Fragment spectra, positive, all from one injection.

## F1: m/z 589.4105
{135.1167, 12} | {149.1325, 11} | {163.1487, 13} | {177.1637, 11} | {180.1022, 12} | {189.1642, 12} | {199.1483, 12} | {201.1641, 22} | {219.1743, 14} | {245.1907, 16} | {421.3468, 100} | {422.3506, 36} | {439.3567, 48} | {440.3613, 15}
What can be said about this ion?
Likely formula C35H56O7 ([M+H]+, ion C35H57O7+). Confidence 0.78. Retention 6.0 min.
Peak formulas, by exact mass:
- m/z 135.1167 C10H15+
- m/z 149.1325 C11H17+
- m/z 163.1487 C12H19+
- m/z 177.1637 C13H21+
- m/z 189.1642 C14H21+
- m/z 199.1483 C15H19+
- m/z 201.1641 C15H21+
- m/z 219.1743 C15H23O+
- m/z 245.1907 C17H25O+
- m/z 421.3468 C30H45O+ loss of C5H12O6
- m/z 439.3567 C30H47O2+ loss of C5H10O5

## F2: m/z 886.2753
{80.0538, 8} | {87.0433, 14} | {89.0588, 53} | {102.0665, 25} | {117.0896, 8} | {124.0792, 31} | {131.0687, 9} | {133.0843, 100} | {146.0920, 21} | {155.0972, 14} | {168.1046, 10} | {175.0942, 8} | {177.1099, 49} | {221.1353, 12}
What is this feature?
By mass alone: 146.0920 C5H12N3O2+, 89.0588 C4H9O2+, 87.0433 C4H7O2+. Retention 5.5 min.

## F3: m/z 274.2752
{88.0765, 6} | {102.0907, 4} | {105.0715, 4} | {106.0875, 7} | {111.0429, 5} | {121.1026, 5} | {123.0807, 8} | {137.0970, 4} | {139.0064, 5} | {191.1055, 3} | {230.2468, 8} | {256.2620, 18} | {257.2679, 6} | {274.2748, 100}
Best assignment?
Ion formula C16H36NO2+; adduct and structure open. Retention 5.8 min.

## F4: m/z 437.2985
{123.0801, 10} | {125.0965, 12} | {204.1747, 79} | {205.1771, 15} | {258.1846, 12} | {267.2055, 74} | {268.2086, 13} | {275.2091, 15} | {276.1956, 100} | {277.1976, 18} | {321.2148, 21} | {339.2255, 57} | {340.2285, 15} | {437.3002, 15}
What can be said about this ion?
Ion formula probably C24H41N2O5+. Confidence 0.64. Retention 5.7 min.
Peak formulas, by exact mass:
- m/z 125.0965 C8H13O+
- m/z 204.1747 C14H22N+
- m/z 258.1846 C17H24NO+ loss of C7H17NO4
- m/z 267.2055 C15H27N2O2+ loss of C9H14O3
- m/z 276.1956 C17H26NO2+ loss of C7H15NO3
- m/z 437.3002 precursor

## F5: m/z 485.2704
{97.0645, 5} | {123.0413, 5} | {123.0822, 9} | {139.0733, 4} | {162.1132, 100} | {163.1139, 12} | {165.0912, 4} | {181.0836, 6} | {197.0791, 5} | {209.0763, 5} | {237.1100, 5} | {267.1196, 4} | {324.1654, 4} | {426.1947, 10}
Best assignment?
Neutral losses: C3H9N to 426.1947. Retention 5.9 min.

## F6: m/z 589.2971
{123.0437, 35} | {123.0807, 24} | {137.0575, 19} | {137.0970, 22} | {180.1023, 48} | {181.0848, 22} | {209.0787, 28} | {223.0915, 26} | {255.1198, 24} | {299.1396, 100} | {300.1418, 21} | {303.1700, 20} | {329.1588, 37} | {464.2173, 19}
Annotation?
Unknown. Retention 7.1 min.

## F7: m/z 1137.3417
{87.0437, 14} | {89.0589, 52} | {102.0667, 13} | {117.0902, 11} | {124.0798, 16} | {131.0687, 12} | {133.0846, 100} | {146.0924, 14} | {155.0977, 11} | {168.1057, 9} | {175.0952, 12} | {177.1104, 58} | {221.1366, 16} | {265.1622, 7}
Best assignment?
By mass alone: 89.0589 C4H9O2+, 87.0437 C4H7O2+. Retention 5.5 min.

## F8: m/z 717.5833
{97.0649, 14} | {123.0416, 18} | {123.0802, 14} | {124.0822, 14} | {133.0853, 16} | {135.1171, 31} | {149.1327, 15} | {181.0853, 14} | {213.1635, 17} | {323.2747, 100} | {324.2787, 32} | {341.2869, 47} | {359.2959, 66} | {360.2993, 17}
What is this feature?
The ion at 359.2959 would be the monomer if this is a proton-bound dimer. By mass alone: 149.1327 C11H17+, 135.1171 C10H15+. Retention 6.2 min.

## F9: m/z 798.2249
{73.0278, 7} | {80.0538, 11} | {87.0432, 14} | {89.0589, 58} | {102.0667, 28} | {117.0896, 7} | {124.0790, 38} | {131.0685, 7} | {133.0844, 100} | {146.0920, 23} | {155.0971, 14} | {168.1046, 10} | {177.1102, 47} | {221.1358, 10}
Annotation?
By mass alone: 146.0920 C5H12N3O2+, 89.0589 C4H9O2+, 87.0432 C4H7O2+, 73.0278 C3H5O2+. Retention 5.4 min.

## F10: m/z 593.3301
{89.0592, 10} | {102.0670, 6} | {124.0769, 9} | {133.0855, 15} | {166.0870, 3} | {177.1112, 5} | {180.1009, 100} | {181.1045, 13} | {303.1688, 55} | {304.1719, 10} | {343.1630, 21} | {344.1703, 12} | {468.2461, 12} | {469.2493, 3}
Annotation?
[M+H]+ of C33H44N4O6; best candidate, uncertain: Urobilinogen, CCC1=C(C)C(Cc2[nH]c(Cc3[nH]c(CC4NC(=O)C(C)=C4CC)c(C)c3CCC(=O)O)c(CCC(=O)O)c2C)NC1=O. Likely class: Tetrapyrroles and derivatives. Confidence 0.59. Retention 5.8 min.
Peak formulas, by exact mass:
- m/z 102.0670 C3H8N3O+
- m/z 124.0769 C7H10NO+
- m/z 343.1630 C14H23N4O6+
Candidates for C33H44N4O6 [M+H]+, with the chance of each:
- Urobilinogen, CCC1=C(C)C(Cc2[nH]c(Cc3[nH]c(CC4NC(=O)C(C)=C4CC)c(C)c3CCC(=O)O)c(CCC(=O)O)c2C)NC1=O: 0.59
- CCC1=C(C)C(Cc2[nH]c(Cc3[nH]c(CC4NC(=O)C(CC)=C4C)c(C)c3CCC(=O)O)c(CCC(=O)O)c2C)NC1=O: 0.08
- none of these: 0.33

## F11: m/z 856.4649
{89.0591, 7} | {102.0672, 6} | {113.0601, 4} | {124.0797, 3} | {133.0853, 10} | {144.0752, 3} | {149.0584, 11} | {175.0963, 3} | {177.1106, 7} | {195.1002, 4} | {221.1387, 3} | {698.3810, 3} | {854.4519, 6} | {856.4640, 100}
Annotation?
By mass alone: 89.0591 C4H9O2+. Retention 5.9 min.

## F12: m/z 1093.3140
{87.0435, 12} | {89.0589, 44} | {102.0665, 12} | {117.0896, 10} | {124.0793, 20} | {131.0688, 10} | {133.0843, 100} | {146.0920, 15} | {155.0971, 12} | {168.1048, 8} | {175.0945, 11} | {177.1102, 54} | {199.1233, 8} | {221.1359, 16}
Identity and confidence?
By mass alone: 146.0920 C5H12N3O2+, 89.0589 C4H9O2+, 87.0435 C4H7O2+. Retention 5.4 min.

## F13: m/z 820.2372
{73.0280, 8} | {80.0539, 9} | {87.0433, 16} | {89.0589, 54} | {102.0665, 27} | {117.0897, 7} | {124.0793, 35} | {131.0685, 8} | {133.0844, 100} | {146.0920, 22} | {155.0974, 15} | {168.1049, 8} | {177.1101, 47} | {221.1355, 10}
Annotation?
By mass alone: 146.0920 C5H12N3O2+, 89.0589 C4H9O2+, 87.0433 C4H7O2+, 73.0280 C3H5O2+. Retention 5.4 min.

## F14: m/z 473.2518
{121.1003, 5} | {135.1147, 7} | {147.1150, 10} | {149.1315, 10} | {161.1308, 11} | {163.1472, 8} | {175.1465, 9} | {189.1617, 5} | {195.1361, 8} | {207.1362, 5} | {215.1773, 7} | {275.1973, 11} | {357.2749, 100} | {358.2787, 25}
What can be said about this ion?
Tentative formulas, best first: C25H38NaO7+ 0.14. Retention 5.6 min.

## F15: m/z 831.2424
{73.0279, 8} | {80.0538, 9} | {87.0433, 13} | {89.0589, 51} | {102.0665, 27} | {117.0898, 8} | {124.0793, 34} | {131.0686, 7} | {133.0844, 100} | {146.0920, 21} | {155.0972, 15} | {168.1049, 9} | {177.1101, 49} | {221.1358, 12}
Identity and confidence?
By mass alone: 146.0920 C5H12N3O2+, 89.0589 C4H9O2+, 87.0433 C4H7O2+, 73.0279 C3H5O2+. Retention 5.4 min.

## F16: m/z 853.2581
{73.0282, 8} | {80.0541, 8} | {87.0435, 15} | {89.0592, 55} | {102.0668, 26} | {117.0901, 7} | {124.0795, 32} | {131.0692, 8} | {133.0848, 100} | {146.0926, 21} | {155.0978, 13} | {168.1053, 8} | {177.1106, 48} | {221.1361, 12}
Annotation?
By mass alone: 89.0592 C4H9O2+, 87.0435 C4H7O2+, 73.0282 C3H5O2+. Retention 5.5 min.

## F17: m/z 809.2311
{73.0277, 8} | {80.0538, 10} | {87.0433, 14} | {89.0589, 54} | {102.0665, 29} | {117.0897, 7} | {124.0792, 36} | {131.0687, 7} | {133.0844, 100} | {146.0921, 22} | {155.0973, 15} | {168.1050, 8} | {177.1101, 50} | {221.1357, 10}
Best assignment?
By mass alone: 89.0589 C4H9O2+, 87.0433 C4H7O2+, 73.0277 C3H5O2+. Retention 5.4 min.

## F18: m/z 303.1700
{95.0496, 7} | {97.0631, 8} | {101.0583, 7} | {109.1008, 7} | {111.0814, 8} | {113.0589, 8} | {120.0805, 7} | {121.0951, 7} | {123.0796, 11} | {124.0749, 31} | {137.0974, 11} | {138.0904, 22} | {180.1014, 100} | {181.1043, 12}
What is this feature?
Ion formula probably C17H23N2O3+. A better scan would help confirm this. Confidence 0.90. Retention 5.8 min.
Peak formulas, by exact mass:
- m/z 95.0496 C6H7O+
- m/z 109.1008 C8H13+ loss of C9H10N2O3
- m/z 111.0814 C7H11O+ loss of C10H12N2O2
- m/z 113.0589 C6H9O2+ loss of C11H14N2O
- m/z 120.0805 C8H10N+ loss of C9H13NO3
- m/z 124.0749 C7H10NO+ loss of C10H13NO2
- m/z 137.0974 C9H13O+ loss of C8H10N2O2
- m/z 138.0904 C8H12NO+ loss of C9H11NO2
- m/z 180.1014 C10H14NO2+ loss of C7H9NO

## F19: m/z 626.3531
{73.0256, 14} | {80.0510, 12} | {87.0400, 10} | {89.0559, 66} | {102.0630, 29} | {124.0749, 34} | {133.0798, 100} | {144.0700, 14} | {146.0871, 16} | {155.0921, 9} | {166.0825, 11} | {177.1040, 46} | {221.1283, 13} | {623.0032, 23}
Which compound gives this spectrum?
Ion formula probably C32H52NO11+. A better scan would help confirm this. Some main peaks are unassigned, so the spectrum may be mixed. Retention 5.3 min.

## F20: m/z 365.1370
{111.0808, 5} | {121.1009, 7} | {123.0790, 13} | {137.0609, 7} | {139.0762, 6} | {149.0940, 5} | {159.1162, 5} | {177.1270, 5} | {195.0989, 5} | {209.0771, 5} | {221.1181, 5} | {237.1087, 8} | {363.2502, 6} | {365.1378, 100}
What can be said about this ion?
Ion formula probably C20H22NaO5+. Confidence 0.76. Retention 7.2 min.
Peak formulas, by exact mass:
- m/z 111.0808 C7H11O+
- m/z 121.1009 C9H13+
- m/z 137.0609 C8H9O2+
- m/z 139.0762 C8H11O2+
- m/z 149.0940 C8H14NaO+
- m/z 195.0989 C9H16NaO3+ loss of C11H6O2
- m/z 221.1181 C13H17O3+ loss of C7H5NaO2

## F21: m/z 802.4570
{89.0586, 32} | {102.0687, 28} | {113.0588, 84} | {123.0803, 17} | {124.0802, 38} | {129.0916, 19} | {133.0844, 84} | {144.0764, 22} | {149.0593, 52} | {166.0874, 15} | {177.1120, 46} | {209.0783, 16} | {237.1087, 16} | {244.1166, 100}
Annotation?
Likely formula C40H67NO15 ([M+H]+, ion C40H68NO15+). A better scan would help confirm this. Confidence 0.79. Retention 5.9 min.
Peak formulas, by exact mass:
- m/z 89.0586 C4H9O2+
- m/z 113.0588 C6H9O2+
- m/z 129.0916 C7H13O2+
- m/z 149.0593 C9H9O2+
- m/z 166.0874 C9H12NO2+
- m/z 177.1120 C8H17O4+
- m/z 244.1166 C11H18NO5+

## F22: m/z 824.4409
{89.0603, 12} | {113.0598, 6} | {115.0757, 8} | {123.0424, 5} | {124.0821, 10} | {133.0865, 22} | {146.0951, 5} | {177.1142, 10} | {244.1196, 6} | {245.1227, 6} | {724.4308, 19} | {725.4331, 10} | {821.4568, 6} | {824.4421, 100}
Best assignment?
Likely formula C40H67NO15 ([M+Na]+, ion C40H67NNaO15+). This ion alone may not settle the call. Confidence 0.79. Retention 5.9 min.
Peak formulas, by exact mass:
- m/z 89.0603 C4H9O2+
- m/z 113.0598 C6H9O2+
- m/z 115.0757 C6H11O2+
- m/z 123.0424 C5H8NaO2+
- m/z 133.0865 C6H13O3+
- m/z 146.0951 C8H13NNa+
- m/z 244.1196 C11H18NO5+
- m/z 725.4331 C35H65O15+ loss of C5H2NNa
- m/z 824.4421 precursor

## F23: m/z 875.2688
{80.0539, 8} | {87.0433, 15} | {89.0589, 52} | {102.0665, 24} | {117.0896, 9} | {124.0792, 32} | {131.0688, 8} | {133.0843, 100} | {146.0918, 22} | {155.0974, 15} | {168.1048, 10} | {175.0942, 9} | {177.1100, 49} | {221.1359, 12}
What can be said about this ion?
By mass alone: 146.0918 C5H12N3O2+, 89.0589 C4H9O2+, 87.0433 C4H7O2+. Retention 5.5 min.

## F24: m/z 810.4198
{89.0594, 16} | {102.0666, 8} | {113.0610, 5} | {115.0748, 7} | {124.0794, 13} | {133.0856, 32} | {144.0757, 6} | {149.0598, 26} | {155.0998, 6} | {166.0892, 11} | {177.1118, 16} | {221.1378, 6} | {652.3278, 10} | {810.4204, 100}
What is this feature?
By mass alone: 113.0610 C6H9O2+, 89.0594 C4H9O2+. Retention 5.9 min.

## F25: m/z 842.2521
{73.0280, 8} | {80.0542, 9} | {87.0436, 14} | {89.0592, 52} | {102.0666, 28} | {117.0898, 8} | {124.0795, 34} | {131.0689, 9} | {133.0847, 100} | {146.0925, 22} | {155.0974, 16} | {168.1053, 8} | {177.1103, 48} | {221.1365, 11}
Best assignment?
By mass alone: 89.0592 C4H9O2+, 87.0436 C4H7O2+, 73.0280 C3H5O2+. Retention 5.5 min.

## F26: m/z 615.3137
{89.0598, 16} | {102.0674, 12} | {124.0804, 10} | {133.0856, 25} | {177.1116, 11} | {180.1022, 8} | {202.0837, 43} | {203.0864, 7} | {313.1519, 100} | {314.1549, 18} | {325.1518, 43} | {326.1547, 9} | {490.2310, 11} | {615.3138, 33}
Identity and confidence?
[M+Na]+ of C33H44N4O6; best candidate, uncertain: Urobilinogen, CCC1=C(C)C(Cc2[nH]c(Cc3[nH]c(CC4NC(=O)C(C)=C4CC)c(C)c3CCC(=O)O)c(CCC(=O)O)c2C)NC1=O. Likely class: Tetrapyrroles and derivatives. Confidence 0.52. Retention 5.8 min.
Peak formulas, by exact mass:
- m/z 102.0674 C3H8N3O+
- m/z 180.1022 C10H14NO2+
- m/z 615.3138 precursor
Candidates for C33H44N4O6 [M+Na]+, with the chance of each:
- Urobilinogen, CCC1=C(C)C(Cc2[nH]c(Cc3[nH]c(CC4NC(=O)C(C)=C4CC)c(C)c3CCC(=O)O)c(CCC(=O)O)c2C)NC1=O: 0.52
- CCC1=C(C)C(Cc2[nH]c(Cc3[nH]c(CC4NC(=O)C(CC)=C4C)c(C)c3CCC(=O)O)c(CCC(=O)O)c2C)NC1=O: 0.16
- none of these: 0.32

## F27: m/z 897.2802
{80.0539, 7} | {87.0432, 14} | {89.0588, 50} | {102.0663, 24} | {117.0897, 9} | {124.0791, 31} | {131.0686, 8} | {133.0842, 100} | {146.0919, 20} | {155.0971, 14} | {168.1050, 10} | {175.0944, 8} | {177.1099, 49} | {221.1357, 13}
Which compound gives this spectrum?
By mass alone: 146.0919 C5H12N3O2+, 89.0588 C4H9O2+, 87.0432 C4H7O2+. Retention 5.5 min.

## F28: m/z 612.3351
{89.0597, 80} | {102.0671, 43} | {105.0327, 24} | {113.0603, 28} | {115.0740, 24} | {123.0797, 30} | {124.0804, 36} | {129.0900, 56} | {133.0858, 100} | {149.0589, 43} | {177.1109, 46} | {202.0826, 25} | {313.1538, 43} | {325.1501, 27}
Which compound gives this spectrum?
By mass alone: 89.0597 C4H9O2+. Retention 5.9 min.

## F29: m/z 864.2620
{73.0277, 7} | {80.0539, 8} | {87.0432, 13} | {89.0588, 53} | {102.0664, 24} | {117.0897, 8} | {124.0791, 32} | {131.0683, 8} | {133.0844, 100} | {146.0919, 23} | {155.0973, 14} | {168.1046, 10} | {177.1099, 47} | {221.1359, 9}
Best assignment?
By mass alone: 146.0919 C5H12N3O2+, 89.0588 C4H9O2+, 87.0432 C4H7O2+, 73.0277 C3H5O2+. Retention 5.5 min.

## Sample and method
Source: Homo sapiens
Instrument: maXis
Run details: extract: 90% ethanol, resuspended in 50% methanol; method: C18 RP-UHPLC, positive ESI, Bruker maXis Impact HD; material: feces (swab extract)
Study: feeding study
